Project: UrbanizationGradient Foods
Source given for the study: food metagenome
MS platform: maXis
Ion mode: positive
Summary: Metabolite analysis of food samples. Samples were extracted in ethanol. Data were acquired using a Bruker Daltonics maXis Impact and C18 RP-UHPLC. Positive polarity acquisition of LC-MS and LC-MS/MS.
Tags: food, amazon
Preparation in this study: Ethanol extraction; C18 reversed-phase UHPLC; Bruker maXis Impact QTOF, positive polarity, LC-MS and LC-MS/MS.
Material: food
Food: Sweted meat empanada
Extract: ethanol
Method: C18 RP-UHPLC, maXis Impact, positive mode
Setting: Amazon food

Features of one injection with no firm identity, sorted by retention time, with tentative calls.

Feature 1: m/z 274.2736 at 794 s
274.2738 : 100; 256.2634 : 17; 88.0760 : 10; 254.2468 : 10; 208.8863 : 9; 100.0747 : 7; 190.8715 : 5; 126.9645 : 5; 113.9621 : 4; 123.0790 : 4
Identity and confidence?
The ion is C16H36NO2+.

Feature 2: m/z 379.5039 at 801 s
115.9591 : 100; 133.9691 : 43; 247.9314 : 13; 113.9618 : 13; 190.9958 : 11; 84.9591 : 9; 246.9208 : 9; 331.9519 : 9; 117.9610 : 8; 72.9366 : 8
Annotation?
Likely inorganic or metal-containing ion.

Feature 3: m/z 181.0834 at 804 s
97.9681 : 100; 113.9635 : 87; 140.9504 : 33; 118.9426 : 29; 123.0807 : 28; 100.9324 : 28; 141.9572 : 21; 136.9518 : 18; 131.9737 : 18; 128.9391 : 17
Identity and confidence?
Likely inorganic or metal-containing ion.
